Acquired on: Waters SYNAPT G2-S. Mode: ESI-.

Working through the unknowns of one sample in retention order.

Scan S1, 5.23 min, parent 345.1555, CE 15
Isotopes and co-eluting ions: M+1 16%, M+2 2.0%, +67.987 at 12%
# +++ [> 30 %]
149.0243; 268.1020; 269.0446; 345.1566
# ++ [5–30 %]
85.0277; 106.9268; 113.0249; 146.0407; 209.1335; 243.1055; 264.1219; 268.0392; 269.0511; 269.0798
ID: Best ion formula, uncertain: C16H25O8-. This scan alone may not settle the call. Some main peaks are unassigned, so the spectrum may be mixed.

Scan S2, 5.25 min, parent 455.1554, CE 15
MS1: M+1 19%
# +++ [> 30 %]
235.1343 [C14H19O3-]; 279.1234 [C15H19O5-]
# ++ [5–30 %]
113.0243 [C5H5O3-]; 130.9641; 205.0862 [C12H13O3-]; 220.1088; 220.1146; 222.0886; 228.2002; 261.1135 [C15H17O4-]; 280.1265; 282.1411; 325.0873; 409.2265
ID: Best ion formula, uncertain: C21H27O11-. (p = 0.78)

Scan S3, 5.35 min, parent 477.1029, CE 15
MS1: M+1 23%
# +++ [> 30 %]
201.0186; 301.0714 [C16H13O6-]; 477.1008 [precursor]
# ++ [5–30 %]
113.0248 [C5H5O3-]; 134.0361; 158.0367; 174.0287; 199.0385 [C12H7O3-]; 200.0446; 257.0808 [C15H13O4-]; 302.0724; 409.1484; 422.8786; 459.9503
ID: C22H21O12-; most likely C22H22O12 as [M-H]-. No structure assigned. Class: Flavonoids. (p = 0.82).
Structure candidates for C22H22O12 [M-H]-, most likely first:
- Hesperetin 7-O-glucuronide, COc1ccc(C2CC(=O)c3c(O)cc(OC4OC(C(=O)O)C(O)C(O)C4O)cc3O2)cc1O (0.29)
- Hesperetin 3'-O-glucuronide, COc1ccc(C2CC(=O)c3c(O)cc(O)cc3O2)cc1OC1OC(C(=O)O)C(O)C(O)C1O (0.09)
- Hesperetin 5-glucuronide, COc1ccc(C2CC(=O)c3c(cc(O)cc3OC3OC(C(=O)O)C(O)C(O)C3O)O2)cc1O (0.04)
- COc1c(OC2OC(C(=O)O)C(O)C(O)C2O)cc(O)c2c1OC(c1ccc(O)cc1)CC2=O (0.04)
- other (0.54)

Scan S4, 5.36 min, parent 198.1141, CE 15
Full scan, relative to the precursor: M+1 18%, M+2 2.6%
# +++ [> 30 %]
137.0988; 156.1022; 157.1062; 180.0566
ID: Best ion formula, uncertain: C10H16NO3-. This scan alone may not settle the call. Some main peaks are unassigned, so the spectrum may be mixed.

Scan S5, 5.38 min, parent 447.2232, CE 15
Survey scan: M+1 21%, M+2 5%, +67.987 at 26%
# +++ [> 30 %]
272.1291
# ++ [5–30 %]
85.0286 [C4H5O2-]; 113.0237 [C5H5O3-]; 159.0458 [C10H7O2-]; 271.1897 [C15H27O4-]; 272.1928; 273.1331; 447.2234 [precursor]
# + [≤ 5 %]
145.0285 [C9H5O2-]; 174.9566; 175.0237; 193.0370; 230.1201; 274.1352
ID: Best ion formula, uncertain: C21H35O10-. (p = 0.59)

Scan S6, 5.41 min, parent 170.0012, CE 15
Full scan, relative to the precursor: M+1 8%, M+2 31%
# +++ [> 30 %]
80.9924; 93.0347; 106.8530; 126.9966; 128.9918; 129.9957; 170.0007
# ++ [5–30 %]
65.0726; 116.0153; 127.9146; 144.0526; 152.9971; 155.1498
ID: Best ion formula, uncertain: C7H5ClNO2-. This scan alone may not settle the call. Some main peaks are unassigned, so the spectrum may be mixed.

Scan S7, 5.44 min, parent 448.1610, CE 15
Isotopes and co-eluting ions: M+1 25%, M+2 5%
# +++ [> 30 %]
272.1280 [C16H18NO3-]
# ++ [5–30 %]
96.9604; 109.0288 [C6H5O2-]; 113.0232 [C5H5O3-]; 149.9105; 182.1574; 205.0840; 272.1927; 273.1230; 293.8236; 294.7961; 405.1566 [C21H25O8- loss of HNCO]; 408.1221; 415.9578
ID: Best ion formula, uncertain: C22H26NO9-. (p = 0.57).
Structure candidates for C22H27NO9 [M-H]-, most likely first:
- O=C(O)C1OC(Oc2ccc3c4c2OC2C(O)CCC5C(C3)NCCC452)C(O)C(O)C1O (0.19)
- CN1CCC23C=CC(O)CC2Oc2c(OC4OC(C(=O)O)C(O)C(O)C4O)ccc(c23)C1 (0.13)
- O=C(O)C1OC(Oc2cc(C=CC=CC(=O)N3CCCCC3)ccc2O)C(O)C(O)C1O (0.04)
- other (0.64)

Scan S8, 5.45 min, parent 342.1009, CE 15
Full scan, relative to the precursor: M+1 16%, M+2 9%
# +++ [> 30 %]
262.1456 [C15H20NO3- loss of SO3]
# ++ [5–30 %]
135.0449 [C8H7O2-]; 263.1491; 342.1017 [precursor]
# + [≤ 5 %]
122.0356; 151.1125; 185.0626; 189.0521; 191.0736; 207.1810; 234.8286; 264.1537; 275.0760; 307.8177
ID: Best ion formula, uncertain: C15H20NO6S-. (p = 0.64).
Structure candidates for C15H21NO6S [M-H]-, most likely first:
- O=C(CCCCc1ccc(O)c(OS(=O)(=O)O)c1)N1CCCC1 (in silico) (0.14)
- other (0.86)

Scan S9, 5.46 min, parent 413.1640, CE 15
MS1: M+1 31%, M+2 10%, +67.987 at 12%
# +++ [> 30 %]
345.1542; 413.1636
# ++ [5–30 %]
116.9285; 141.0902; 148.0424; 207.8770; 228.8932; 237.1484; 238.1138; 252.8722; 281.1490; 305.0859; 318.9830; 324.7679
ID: Best ion formula, uncertain: C20H29O7S-. This scan alone may not settle the call.

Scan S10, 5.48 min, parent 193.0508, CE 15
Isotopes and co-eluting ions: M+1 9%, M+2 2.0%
# +++ [> 30 %]
149.0601 [C9H9O2- loss of CO2]; 193.0509 [precursor]
# ++ [5–30 %]
81.0354 [C5H5O-]; 105.0707 [C8H9- loss of C2O4]; 108.9681; 118.8628; 121.0684; 131.0499 [C9H7O- loss of CH2O3]; 131.9740; 153.0809; 175.0428; 176.0458; 176.8967; 189.8867
ID: C10H9O4-; most likely C10H10O4 as [M-H]-. No structure assigned. (p = 0.76)

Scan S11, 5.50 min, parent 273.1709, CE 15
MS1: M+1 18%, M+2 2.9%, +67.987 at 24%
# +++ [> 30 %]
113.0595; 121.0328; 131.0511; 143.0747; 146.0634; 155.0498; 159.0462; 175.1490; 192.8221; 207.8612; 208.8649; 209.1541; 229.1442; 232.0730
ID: Ion formula C14H25O5-; adduct and structure open. This scan alone may not settle the call. Some main peaks are unassigned, so the spectrum may be mixed.

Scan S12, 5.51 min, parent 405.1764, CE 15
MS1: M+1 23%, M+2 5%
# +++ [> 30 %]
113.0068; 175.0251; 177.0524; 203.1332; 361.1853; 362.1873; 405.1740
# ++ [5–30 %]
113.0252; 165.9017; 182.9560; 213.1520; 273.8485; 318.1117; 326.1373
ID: Losses from the precursor: CO2 to 361.1853.

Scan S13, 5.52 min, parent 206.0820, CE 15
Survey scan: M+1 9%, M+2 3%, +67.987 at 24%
# +++ [> 30 %]
120.0224; 135.0446 [C8H7O2- loss of C3H5NO]; 147.0320; 162.9589; 179.0670
ID: Best ion formula, uncertain: C11H12NO3-. (p = 0.86).
Structure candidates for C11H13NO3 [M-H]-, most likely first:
- COc1ccc2c(c1)C(=NO)CCCO2 (0.18)
- other (0.82)

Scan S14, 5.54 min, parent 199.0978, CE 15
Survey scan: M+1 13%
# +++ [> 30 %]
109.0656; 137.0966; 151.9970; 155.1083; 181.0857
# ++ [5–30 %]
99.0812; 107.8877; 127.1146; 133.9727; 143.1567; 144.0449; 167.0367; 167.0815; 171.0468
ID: C10H15O4-; most likely C10H16O4 as [M-H]-. No structure assigned. Some main peaks are unassigned, so the spectrum may be mixed.

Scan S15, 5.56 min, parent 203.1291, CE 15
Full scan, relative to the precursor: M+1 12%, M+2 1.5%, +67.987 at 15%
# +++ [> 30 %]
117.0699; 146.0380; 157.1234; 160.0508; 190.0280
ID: Ion formula C10H19O4-; adduct and structure open. Some main peaks are unassigned, so the spectrum may be mixed.

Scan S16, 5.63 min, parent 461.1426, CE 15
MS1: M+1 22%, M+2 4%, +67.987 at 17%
# +++ [> 30 %]
149.0609 [C9H9O2-]; 461.1432 [precursor]
# ++ [5–30 %]
150.0655; 218.1314; 262.1220; 285.1100 [C15H18NaO4-]; 286.1146
# + [≤ 5 %]
113.0251 [C5H5O3-]; 121.0653 [C8H9O-]; 204.1125; 219.1423; 284.1029; 325.1041; 401.1227 [C19H22NaO8- loss of C2H4O2]
ID: [M+Na-2H]- of C21H28O10; a weak lead is gamma-CEHC glucuronide, Cc1c(OC2OC(C(=O)O)C(O)C(O)C2O)cc2c(c1C)OC(C)(CCC(=O)O)CC2 or something close to it. Another ion of the same compound would help confirm this. (p = 0.50)

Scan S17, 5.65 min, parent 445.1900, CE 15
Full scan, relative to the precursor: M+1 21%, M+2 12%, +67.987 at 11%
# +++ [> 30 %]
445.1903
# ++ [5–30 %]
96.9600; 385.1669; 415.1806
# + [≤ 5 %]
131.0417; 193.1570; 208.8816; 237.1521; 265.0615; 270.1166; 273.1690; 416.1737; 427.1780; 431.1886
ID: Losses from the precursor: CH2O to 415.1806, C2H4O2 to 385.1669.

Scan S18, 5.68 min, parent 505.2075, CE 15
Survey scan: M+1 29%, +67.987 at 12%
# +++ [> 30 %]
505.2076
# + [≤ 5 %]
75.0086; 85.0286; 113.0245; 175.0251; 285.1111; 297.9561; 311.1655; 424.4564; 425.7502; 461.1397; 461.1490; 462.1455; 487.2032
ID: Best ion formula, uncertain: C26H33O10-.

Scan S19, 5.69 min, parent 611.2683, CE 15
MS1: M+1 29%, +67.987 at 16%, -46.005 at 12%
# +++ [> 30 %]
543.2817; 565.2631 [C29H41O11- loss of CH2O2]; 566.2669
# ++ [5–30 %]
535.2554 [C28H39O10- loss of C2H4O3]; 544.2811; 567.2664
# + [≤ 5 %]
344.1746; 444.2342; 461.1417; 463.5350; 478.0701; 505.2446; 536.2608; 611.2692 [precursor]
ID: Best ion formula, uncertain: C30H43O13-. Another ion of the same compound would help confirm this. (p = 0.57)

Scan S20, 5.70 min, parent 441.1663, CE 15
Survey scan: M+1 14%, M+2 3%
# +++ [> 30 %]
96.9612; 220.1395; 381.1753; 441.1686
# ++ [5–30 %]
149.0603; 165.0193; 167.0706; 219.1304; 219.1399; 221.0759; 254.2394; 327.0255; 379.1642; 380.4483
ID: Best ion formula, uncertain: C21H27O10-. What was isolated is the M+2 isotope of that ion.

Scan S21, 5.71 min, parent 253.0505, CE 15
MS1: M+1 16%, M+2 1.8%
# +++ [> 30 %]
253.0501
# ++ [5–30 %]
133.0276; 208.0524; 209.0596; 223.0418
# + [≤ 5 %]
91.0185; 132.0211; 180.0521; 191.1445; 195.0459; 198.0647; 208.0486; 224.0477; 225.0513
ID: Likely Daidzein, O=c1c(-c2ccc(O)cc2)coc2cc(O)ccc12 or a close isomer (C15H10O4, [M-H]-).

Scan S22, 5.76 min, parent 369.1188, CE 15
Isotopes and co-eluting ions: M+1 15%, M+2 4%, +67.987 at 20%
# +++ [> 30 %]
135.0451 [C8H7O2-]; 163.0402 [C9H7O3-]; 178.0638
# ++ [5–30 %]
164.0437; 179.0681; 193.0876 [C11H13O3-]
# + [≤ 5 %]
50.0290; 85.0294 [C4H5O2-]; 87.0099; 107.0525; 113.0254; 164.0512; 194.0914; 358.8080
ID: C17H21O9-; most likely C17H22O9 as [M-H]-. No structure assigned. (p = 0.73).
Structure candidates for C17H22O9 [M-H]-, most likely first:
- C=CCc1cc(OC)c(OC2OC(C(=O)O)C(O)C(O)C2O)c(OC)c1 (in silico) (0.10)
- other (0.90)

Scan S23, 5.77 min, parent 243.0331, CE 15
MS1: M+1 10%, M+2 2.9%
# +++ [> 30 %]
148.0531
# ++ [5–30 %]
149.0566; 163.0766 [C10H11O2- loss of SO3]
# + [≤ 5 %]
121.0317; 147.0456; 164.0803; 243.0343 [precursor]
ID: Likely eugenol sulfate, C=CCc1ccc(OS(=O)(=O)O)c(OC)c1 (C10H12O5S, [M-H]-). Class: Organic sulfuric acids and derivatives. (p = 0.72).
Structure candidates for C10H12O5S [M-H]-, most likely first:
- eugenol sulfate, C=CCc1ccc(OS(=O)(=O)O)c(OC)c1 (0.72)
- other (0.28)

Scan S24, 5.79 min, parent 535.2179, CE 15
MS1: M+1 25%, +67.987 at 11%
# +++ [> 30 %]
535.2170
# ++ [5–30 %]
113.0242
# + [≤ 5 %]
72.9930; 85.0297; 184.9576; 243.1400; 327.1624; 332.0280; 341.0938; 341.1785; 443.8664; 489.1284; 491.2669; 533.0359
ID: No annotation.

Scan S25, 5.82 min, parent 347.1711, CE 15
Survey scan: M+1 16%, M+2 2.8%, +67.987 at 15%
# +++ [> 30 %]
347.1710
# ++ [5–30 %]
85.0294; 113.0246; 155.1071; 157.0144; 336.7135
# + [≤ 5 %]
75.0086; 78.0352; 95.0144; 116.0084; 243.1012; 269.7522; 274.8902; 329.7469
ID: Best ion formula, uncertain: C16H27O8-.

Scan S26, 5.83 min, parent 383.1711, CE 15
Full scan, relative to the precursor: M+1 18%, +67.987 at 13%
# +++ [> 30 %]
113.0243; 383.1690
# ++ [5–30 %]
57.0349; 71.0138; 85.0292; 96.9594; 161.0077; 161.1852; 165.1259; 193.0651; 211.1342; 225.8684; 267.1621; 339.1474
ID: Best ion formula, uncertain: C19H27O8-.

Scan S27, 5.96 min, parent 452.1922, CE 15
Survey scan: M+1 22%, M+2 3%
# +++ [> 30 %]
276.1599 [C16H22NO3-]
# ++ [5–30 %]
113.0240 [C5H5O3-]; 135.0454 [C8H7O2-]; 277.1632; 452.1914 [precursor]
# + [≤ 5 %]
85.0295; 87.0090; 99.0086; 117.0182; 257.9989; 275.1526; 278.1662; 303.2740; 390.1912
ID: C22H30NO9-; most likely C22H31NO9 as [M-H]-. No structure assigned. (p = 0.87).
Structure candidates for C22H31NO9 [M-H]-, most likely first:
- O=C(O)C1OC(Oc2cc(CCCCC(=O)N3CCCCC3)ccc2O)C(O)C(O)C1O (in silico) (0.07)
- O=C(O)C1OC(Oc2ccc(CCCCC(=O)N3CCCCC3)cc2O)C(O)C(O)C1O (in silico) (0.07)
- other (0.86)

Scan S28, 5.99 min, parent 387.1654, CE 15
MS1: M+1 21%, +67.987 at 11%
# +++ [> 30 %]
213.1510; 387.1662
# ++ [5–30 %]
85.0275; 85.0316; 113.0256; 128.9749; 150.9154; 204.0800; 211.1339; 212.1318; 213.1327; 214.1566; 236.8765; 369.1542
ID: Best ion formula, uncertain: C18H27O9-.

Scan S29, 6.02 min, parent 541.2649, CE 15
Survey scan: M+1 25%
# +++ [> 30 %]
541.2653 [precursor]
# + [≤ 5 %]
85.0294 [C4H5O2-]; 113.0244 [C5H5O3-]; 301.1806 [C19H25O3-]; 335.2224 [C20H31O4-]; 481.2432 [C25H37O9- loss of C2H4O2]; 511.2544 [C26H39O10- loss of CH2O]; 523.2546 [C27H39O10- loss of H2O]; 524.2568
ID: Best ion formula, uncertain: C27H41O11-. This scan alone may not settle the call. (p = 0.76)
